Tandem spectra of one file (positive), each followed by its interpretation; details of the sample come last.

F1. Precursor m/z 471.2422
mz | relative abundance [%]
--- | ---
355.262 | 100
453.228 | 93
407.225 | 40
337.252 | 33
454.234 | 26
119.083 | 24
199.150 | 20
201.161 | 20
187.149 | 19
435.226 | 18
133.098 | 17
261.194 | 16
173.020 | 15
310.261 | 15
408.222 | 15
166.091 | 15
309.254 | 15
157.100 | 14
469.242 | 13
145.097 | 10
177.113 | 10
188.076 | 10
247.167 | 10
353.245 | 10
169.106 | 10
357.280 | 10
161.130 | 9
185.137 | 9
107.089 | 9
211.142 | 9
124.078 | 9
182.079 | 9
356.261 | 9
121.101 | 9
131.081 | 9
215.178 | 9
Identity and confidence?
The ion is C24H39O7S+. A better scan would help confirm this. Some main peaks are unassigned, so the spectrum may be mixed. Observed at 4.2 min.

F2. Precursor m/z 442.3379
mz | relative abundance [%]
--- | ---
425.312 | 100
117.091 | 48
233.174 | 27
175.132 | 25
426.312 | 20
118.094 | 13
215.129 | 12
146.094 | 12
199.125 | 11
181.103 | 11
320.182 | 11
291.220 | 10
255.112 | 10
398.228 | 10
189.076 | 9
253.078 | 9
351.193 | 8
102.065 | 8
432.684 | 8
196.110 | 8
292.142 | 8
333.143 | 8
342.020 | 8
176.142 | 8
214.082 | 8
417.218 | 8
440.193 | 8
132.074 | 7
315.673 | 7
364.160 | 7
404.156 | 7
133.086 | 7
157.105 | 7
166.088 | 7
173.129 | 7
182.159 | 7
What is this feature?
Likely PPG (7), CC(O)COC(C)COC(C)COC(C)COC(C)COC(C)COC(C)CO (C21H44O8, [M+NH4]+). A better scan would help confirm this. (p = 0.77). Observed at 4.2 min.
Structure candidates for C21H44O8 [M+NH4]+, most likely first: 0.77 PPG (7), CC(O)COC(C)COC(C)COC(C)COC(C)COC(C)COC(C)CO | 0.23 none of these
Peaks: m/z 117.091 C6H13O2+ | m/z 133.086 C6H13O3+ | m/z 175.132 C9H19O3+ | m/z 176.142 C12H18N+ | m/z 189.076 C8H13O5+ | m/z 215.129 C11H19O4+ | m/z 233.174 C12H25O4+ | m/z 425.312 C21H45O8+ (loss of NH3)

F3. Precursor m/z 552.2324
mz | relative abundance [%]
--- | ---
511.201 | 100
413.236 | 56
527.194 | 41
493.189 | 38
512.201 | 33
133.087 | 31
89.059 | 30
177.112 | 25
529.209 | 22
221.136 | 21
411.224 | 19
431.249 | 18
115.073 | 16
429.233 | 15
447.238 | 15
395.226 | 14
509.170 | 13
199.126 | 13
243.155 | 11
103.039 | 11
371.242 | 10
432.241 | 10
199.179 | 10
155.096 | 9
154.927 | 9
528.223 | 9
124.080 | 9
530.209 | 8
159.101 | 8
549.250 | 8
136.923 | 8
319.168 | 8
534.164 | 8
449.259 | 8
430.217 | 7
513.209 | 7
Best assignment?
By mass alone: 133.087 C6H13O3+, 103.039 C4H7O3+, 89.059 C4H9O2+. Commonly read as 133.087 (polyethylene glycol unit), 89.059 (polyethylene glycol unit), though other structures fit. Observed at 4.2 min.

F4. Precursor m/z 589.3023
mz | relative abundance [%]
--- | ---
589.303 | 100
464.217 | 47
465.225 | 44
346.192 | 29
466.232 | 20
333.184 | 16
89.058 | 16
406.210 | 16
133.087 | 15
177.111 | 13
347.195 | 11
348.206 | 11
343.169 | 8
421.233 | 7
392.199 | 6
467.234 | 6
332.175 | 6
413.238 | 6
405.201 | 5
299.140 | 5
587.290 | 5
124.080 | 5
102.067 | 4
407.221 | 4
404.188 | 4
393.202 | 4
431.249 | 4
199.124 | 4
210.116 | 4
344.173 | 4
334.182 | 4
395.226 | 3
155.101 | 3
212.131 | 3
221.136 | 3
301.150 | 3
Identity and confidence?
C33H41N4O6+; most likely C33H40N4O6 as [M+H]+. No structure assigned. Likely class: Tetrapyrroles and derivatives. (p = 0.73). Observed at 4.2 min.
Structure candidates for C33H40N4O6 [M+H]+, most likely first: 0.10 CC=C1C(=CC2=NC(=Cc3[nH]c(CC4NC(=O)C(CC)=C4C)c(C)c3CCC(=O)O)C(CCC(=O)O)=C2C)NC(=O)C1C (in silico) | 0.90 none of these
Peaks: m/z 299.140 C17H19N2O3+ | m/z 301.150 C12H21N4O5+ | m/z 332.175 C21H22N3O+ | m/z 333.184 C23H25O2+ | m/z 343.169 C24H23O2+ | m/z 348.206 C22H26N3O+ | m/z 392.199 C28H26NO+ | m/z 393.202 C20H29N2O6+ | m/z 395.226 C19H31N4O5+ | m/z 405.201 C21H29N2O6+ | m/z 406.210 C24H28N3O3+ | m/z 413.238 C19H33N4O6+ | m/z 421.233 C22H33N2O6+ | m/z 431.249 C31H31N2+ | m/z 464.217 C26H30N3O5+ | m/z 465.225 C28H33O6+ | m/z 466.232 C26H32N3O5+ | m/z 589.303 C33H41N4O6+ precursor

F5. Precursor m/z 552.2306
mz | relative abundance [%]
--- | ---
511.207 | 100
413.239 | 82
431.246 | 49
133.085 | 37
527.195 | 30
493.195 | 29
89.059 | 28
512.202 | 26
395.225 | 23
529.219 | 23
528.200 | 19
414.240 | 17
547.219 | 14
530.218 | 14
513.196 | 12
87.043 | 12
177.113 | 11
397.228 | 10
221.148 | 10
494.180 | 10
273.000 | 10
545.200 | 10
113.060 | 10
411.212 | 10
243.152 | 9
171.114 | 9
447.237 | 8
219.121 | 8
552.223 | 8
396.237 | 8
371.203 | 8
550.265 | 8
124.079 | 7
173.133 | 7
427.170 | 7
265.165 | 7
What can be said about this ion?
By mass alone: 173.133 C13H17+, 113.060 C6H9O2+, 89.059 C4H9O2+, 87.043 C4H7O2+. Commonly read as 89.059 (polyethylene glycol unit), though other structures fit. Observed at 4.2 min.

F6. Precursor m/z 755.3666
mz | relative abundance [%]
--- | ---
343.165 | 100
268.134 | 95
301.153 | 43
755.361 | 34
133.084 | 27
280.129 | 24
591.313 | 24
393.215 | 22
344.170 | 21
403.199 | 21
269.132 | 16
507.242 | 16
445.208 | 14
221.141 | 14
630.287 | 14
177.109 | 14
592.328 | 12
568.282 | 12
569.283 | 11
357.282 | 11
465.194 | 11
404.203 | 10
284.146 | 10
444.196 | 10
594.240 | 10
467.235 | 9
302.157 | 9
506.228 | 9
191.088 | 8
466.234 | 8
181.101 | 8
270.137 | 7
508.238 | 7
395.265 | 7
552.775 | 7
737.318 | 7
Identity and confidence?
Tentative composition C34H59O18+. A better scan would help confirm this. Some main peaks are unassigned, so the spectrum may be mixed. Observed at 4.2 min.

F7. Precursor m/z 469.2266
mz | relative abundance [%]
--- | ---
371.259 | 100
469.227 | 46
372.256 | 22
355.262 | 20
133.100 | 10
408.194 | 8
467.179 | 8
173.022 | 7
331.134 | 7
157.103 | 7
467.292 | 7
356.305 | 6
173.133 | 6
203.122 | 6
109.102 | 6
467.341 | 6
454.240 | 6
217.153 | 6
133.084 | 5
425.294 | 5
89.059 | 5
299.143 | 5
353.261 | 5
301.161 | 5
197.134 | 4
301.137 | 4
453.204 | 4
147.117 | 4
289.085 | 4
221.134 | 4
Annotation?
By mass alone: 173.133 C13H17+, 109.102 C8H13+. Observed at 4.2 min.

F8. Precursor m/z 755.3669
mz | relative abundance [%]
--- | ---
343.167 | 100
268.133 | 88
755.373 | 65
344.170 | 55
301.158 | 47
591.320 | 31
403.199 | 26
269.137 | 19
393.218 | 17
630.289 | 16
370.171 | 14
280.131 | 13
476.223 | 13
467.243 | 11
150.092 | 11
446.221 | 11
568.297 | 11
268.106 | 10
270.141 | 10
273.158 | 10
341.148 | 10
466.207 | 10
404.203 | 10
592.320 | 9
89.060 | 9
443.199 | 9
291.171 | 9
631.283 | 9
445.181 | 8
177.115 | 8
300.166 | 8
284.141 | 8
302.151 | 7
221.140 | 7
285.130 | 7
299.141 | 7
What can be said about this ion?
Tentative composition C34H59O18+. A better scan would help confirm this. Observed at 4.2 min.

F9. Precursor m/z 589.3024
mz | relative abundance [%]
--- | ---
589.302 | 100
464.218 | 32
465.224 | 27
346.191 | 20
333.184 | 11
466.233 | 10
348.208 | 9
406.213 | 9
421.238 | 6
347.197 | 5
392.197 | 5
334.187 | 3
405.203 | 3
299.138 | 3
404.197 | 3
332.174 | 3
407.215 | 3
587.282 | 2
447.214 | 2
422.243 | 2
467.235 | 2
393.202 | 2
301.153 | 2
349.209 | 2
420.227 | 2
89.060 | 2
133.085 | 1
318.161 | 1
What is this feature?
C33H41N4O6+; most likely C33H40N4O6 as [M+H]+. No structure assigned. (p = 0.83). Observed at 4.3 min.
Structure candidates for C33H40N4O6 [M+H]+, most likely first: 0.10 CC=C1C(=CC2=NC(=Cc3[nH]c(CC4NC(=O)C(CC)=C4C)c(C)c3CCC(=O)O)C(CCC(=O)O)=C2C)NC(=O)C1C (in silico) | 0.90 none of these
Peaks: m/z 299.138 C17H19N2O3+ | m/z 301.153 C17H21N2O3+ | m/z 332.174 C21H22N3O+ | m/z 333.184 C23H25O2+ | m/z 346.191 C22H24N3O+ | m/z 404.197 C24H26N3O3+ | m/z 406.213 C24H28N3O3+ | m/z 420.227 C25H30N3O3+ | m/z 447.214 C28H31O5+ | m/z 465.224 C28H33O6+ | m/z 466.233 C26H32N3O5+ | m/z 589.302 C33H41N4O6+ precursor

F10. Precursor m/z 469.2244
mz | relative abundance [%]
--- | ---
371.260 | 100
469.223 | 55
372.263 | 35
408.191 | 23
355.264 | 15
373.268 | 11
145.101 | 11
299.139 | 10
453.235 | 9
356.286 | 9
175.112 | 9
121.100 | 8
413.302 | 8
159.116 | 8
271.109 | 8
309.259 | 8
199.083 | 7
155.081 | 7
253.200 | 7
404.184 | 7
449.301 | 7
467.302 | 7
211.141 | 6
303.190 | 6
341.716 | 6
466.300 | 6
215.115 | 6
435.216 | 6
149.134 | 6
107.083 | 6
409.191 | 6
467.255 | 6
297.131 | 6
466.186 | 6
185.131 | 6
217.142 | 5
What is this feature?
By mass alone: 159.116 C12H15+, 145.101 C11H13+. Observed at 4.3 min.

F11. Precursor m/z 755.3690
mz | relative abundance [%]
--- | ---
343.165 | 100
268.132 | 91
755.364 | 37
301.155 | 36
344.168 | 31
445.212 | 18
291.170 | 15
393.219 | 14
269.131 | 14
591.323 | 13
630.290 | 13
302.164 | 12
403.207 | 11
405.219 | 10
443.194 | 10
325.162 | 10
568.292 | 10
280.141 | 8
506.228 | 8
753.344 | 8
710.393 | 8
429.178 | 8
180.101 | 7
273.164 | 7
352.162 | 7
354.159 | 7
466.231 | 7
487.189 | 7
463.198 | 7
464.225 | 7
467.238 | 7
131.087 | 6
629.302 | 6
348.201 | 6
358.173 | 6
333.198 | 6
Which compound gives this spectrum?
Tentative composition C34H59O18+. A better scan would help confirm this. Observed at 4.3 min.

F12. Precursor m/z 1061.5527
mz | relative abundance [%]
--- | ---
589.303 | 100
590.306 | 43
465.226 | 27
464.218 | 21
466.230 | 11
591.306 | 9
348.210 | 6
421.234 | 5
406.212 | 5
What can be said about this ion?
Tentative composition C52H87N2O16S2+. The selected precursor is its M+2 isotope peak. (p = 0.54). Observed at 4.3 min.

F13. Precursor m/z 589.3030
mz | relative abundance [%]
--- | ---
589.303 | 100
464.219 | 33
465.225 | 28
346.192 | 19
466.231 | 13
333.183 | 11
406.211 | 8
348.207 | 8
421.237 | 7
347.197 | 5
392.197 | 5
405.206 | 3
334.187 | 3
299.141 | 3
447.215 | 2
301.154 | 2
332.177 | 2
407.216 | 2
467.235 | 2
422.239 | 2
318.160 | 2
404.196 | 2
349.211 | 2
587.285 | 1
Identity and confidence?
C33H41N4O6+; most likely C33H40N4O6 as [M+H]+. No structure assigned. (p = 0.86). Observed at 4.3 min.
Structure candidates for C33H40N4O6 [M+H]+, most likely first: 0.13 CC=C1C(=CC2=NC(=Cc3[nH]c(CC4NC(=O)C(CC)=C4C)c(C)c3CCC(=O)O)C(CCC(=O)O)=C2C)NC(=O)C1C (in silico) | 0.87 none of these
Peaks: m/z 301.154 C17H21N2O3+ | m/z 318.160 C20H20N3O+ | m/z 333.183 C23H25O2+ | m/z 348.207 C22H26N3O+ | m/z 392.197 C23H26N3O3+ | m/z 404.196 C24H26N3O3+ | m/z 405.206 C26H29O4+ | m/z 406.211 C24H28N3O3+ | m/z 447.215 C28H31O5+ | m/z 465.225 C28H33O6+ | m/z 589.303 C33H41N4O6+ precursor

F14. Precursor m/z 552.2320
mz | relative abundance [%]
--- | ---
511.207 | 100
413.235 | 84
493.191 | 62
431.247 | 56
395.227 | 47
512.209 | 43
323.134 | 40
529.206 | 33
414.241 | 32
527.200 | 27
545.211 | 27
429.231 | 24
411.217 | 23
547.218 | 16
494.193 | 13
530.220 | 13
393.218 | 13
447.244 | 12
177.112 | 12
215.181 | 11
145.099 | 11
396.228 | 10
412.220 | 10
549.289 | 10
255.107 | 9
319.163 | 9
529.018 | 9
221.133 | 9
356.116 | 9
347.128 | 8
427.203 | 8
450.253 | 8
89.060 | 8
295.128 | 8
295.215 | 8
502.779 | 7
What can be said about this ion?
By mass alone: 89.060 C4H9O2+. Observed at 4.3 min.

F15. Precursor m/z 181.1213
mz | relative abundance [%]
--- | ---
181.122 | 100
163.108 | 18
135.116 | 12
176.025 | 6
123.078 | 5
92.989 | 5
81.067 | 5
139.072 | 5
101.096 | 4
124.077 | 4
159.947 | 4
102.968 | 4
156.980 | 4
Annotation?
C11H17O2+; most likely C11H16O2 as [M+H]+. No structure assigned. Observed at 4.3 min.

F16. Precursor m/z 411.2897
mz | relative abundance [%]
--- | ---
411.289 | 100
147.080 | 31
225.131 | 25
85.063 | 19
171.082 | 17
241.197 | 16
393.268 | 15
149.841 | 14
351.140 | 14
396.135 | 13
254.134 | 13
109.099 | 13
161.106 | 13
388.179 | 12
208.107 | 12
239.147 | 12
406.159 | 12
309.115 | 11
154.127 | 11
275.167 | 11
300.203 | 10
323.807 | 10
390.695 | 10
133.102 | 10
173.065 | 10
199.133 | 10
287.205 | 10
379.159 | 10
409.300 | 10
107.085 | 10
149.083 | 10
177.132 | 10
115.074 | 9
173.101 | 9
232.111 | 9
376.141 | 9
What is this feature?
Tentative composition C27H39O3+. A better scan would help confirm this. Some main peaks are unassigned, so the spectrum may be mixed. Observed at 4.3 min.

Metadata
Organism: Homo sapiens
Mass spectrometer: maXis
Preparation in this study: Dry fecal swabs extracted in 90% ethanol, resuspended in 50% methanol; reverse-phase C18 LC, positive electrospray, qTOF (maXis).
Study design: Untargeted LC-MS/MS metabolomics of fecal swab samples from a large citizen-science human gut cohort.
Material: feces
Extract: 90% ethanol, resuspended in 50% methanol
Dataset: AmericanGut3K dataset
